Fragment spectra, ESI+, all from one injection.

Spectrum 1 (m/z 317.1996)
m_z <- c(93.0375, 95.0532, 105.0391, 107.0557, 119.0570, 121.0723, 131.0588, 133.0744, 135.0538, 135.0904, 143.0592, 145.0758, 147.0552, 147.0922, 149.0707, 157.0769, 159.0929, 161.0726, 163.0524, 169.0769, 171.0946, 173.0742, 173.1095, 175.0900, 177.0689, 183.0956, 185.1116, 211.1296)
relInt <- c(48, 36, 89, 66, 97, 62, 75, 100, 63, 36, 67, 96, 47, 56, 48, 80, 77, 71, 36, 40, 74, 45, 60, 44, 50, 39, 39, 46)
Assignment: Unknown. RT = 317 s

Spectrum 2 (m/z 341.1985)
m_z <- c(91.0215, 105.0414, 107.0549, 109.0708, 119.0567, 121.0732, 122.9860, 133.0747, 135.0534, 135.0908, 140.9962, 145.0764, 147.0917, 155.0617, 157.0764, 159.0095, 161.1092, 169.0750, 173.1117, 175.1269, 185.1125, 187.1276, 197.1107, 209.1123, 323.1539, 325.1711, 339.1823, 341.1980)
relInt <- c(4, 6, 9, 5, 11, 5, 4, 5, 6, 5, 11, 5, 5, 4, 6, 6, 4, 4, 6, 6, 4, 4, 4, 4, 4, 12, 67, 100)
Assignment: No annotation. RT = 317 s

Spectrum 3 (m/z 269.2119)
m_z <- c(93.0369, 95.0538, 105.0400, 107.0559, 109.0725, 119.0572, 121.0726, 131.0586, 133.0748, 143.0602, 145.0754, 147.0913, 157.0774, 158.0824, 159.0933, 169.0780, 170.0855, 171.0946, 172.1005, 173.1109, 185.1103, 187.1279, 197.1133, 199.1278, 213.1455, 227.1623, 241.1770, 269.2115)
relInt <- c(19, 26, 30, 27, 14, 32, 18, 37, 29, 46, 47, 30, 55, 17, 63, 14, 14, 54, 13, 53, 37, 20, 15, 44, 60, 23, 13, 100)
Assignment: No annotation. RT = 320 s

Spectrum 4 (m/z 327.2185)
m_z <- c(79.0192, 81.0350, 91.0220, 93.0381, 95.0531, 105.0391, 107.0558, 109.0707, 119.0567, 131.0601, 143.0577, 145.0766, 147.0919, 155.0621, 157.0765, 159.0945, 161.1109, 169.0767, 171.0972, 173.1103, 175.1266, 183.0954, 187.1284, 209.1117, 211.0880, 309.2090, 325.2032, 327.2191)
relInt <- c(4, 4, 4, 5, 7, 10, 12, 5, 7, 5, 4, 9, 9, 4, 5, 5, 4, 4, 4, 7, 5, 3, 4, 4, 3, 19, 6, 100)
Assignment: Fragments with one fitting formula: 169.0767 C11H9N2+. RT = 321 s

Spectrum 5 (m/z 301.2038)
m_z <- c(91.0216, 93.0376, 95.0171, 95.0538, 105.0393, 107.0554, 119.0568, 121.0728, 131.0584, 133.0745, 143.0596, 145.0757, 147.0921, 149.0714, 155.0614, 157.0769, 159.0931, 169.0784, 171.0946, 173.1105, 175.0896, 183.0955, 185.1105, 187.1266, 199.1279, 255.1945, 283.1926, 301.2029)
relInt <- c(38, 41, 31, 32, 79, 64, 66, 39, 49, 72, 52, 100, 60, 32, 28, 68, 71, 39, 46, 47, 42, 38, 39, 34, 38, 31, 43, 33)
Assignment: Losses from the precursor: H2O to 283.1926. RT = 322 s

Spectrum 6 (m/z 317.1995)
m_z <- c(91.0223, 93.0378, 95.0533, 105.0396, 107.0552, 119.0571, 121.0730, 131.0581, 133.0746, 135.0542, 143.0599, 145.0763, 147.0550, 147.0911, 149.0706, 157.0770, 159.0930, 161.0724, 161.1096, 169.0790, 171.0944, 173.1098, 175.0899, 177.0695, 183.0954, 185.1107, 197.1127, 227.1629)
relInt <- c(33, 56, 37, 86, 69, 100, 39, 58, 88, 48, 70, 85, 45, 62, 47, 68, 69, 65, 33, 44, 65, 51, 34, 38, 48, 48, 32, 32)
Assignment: Not annotated. RT = 322 s

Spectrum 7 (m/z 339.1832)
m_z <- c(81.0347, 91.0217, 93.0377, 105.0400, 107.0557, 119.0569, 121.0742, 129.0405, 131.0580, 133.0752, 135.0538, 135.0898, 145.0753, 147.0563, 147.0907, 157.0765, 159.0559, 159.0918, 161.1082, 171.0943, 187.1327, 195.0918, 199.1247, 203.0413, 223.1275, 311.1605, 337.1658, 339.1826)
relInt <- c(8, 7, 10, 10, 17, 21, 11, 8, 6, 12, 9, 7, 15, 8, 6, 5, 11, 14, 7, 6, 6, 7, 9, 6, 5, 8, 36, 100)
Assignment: No confident match or formula. RT = 323 s

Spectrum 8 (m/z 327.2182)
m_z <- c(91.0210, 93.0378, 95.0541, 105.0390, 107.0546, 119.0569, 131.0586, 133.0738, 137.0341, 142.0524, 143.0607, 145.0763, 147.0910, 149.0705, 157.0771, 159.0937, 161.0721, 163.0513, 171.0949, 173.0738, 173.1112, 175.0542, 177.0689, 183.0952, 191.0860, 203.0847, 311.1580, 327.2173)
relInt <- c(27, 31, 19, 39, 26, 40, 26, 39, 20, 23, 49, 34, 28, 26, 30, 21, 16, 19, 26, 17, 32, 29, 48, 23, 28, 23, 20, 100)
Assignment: Not annotated. RT = 325 s

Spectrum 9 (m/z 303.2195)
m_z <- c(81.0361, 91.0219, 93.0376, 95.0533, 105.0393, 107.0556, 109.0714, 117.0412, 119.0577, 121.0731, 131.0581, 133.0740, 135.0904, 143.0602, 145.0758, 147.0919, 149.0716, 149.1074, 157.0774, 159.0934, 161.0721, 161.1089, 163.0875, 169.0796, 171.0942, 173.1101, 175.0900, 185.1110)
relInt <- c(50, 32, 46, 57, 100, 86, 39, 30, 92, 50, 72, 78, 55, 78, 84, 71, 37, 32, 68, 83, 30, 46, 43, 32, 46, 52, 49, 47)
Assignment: Fragments with one fitting formula: 149.1074 C9H13N2+. RT = 326 s

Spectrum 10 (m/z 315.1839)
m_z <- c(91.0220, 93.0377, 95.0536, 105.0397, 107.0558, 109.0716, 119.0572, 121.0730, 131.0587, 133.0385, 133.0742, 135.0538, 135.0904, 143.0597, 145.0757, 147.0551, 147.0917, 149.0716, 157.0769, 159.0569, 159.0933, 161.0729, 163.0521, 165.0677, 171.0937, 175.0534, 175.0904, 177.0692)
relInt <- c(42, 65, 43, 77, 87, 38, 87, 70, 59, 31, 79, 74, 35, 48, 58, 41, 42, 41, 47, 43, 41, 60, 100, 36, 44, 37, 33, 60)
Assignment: Not annotated. RT = 327 s

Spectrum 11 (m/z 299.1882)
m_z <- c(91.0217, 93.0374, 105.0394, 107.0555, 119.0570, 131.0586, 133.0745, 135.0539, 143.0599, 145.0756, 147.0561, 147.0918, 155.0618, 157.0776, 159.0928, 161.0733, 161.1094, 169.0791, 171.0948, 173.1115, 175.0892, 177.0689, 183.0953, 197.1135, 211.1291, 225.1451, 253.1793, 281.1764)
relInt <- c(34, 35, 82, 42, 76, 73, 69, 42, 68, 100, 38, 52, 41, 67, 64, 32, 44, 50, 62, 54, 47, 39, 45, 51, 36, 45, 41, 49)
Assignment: Losses from the precursor: H2O to 281.1764. RT = 328 s

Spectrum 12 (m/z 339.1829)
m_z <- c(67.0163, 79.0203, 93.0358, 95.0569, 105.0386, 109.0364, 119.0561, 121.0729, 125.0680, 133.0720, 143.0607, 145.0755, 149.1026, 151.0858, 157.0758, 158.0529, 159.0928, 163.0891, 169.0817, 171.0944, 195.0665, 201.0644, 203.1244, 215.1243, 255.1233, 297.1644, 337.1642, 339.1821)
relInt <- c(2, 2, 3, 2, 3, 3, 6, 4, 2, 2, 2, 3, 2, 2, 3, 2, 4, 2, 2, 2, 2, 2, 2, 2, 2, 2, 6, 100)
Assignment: Unassigned. RT = 329 s

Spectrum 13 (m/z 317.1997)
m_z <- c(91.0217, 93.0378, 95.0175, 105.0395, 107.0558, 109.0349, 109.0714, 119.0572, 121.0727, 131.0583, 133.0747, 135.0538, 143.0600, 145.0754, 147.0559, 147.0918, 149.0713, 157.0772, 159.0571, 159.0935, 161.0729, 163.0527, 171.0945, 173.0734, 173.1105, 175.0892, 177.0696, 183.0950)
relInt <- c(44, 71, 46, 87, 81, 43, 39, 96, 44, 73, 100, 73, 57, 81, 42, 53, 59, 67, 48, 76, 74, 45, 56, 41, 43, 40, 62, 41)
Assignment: Unknown. RT = 329 s

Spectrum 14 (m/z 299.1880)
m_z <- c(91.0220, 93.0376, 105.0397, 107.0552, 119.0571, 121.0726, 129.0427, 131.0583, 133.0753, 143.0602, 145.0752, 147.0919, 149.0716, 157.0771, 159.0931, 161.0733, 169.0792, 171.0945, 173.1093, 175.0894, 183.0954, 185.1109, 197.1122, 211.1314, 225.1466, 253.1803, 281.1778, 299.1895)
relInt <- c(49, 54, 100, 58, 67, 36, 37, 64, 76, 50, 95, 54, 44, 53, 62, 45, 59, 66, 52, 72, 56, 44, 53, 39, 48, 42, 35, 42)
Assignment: Losses from the precursor: H2O to 281.1778. RT = 329 s

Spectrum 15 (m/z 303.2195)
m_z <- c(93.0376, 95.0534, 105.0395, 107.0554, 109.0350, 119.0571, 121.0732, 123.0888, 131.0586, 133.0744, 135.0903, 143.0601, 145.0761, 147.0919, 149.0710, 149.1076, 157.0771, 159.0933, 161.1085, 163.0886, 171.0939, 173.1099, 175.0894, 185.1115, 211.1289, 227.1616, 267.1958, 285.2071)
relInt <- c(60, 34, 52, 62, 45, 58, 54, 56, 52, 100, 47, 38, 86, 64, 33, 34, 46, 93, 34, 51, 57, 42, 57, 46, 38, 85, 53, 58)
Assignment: Fragments with one fitting formula: 149.1076 C9H13N2+. RT = 330 s

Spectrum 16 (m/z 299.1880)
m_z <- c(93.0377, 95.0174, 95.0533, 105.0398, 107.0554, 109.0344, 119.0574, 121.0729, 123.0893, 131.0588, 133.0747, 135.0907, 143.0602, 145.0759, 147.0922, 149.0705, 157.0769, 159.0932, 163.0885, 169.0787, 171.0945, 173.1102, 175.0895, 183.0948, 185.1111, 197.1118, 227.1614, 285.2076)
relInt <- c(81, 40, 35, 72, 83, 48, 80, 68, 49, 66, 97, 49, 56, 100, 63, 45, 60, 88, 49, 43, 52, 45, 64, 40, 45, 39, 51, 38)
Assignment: No annotation. RT = 331 s

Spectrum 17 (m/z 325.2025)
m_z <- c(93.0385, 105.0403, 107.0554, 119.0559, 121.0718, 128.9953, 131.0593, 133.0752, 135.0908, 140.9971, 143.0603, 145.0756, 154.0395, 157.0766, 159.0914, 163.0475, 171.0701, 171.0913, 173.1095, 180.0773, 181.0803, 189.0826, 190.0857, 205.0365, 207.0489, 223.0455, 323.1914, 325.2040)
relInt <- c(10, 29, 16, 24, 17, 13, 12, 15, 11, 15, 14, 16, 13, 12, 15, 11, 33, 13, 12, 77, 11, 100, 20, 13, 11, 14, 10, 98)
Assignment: Fragments with one fitting formula: 171.0913 C11H11N2+. RT = 332 s

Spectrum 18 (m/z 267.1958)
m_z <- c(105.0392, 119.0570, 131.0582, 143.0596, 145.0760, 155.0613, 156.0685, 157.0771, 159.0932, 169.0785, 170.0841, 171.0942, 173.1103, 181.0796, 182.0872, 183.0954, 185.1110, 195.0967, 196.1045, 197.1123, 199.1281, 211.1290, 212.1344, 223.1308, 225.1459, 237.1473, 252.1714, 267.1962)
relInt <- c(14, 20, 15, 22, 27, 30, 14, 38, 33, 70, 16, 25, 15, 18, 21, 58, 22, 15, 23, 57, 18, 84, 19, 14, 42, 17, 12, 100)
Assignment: Unknown. RT = 332 s

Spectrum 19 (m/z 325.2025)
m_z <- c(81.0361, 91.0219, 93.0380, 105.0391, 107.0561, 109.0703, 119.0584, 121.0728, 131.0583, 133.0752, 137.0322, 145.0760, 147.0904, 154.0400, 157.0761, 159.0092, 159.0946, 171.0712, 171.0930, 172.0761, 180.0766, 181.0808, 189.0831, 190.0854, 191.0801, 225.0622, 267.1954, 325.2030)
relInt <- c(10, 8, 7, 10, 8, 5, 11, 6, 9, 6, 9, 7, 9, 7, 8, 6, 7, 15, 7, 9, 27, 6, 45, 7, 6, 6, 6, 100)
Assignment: Unassigned. RT = 334 s

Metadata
Species: Sarcophyton glaucum
Acquired on: maXis
Preparation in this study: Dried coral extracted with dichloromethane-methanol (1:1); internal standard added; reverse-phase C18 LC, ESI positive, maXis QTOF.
Extract: dichloromethane-methanol (1:1)
Method: C18 reverse phase, ESI positive, maXis
Genotype: clade D
Latitude and longitude as deposited: 7.54 N, 134.47 E
Material: soft coral tissue, dried
Project: Sarcophyton coral samples from Palau
Accession: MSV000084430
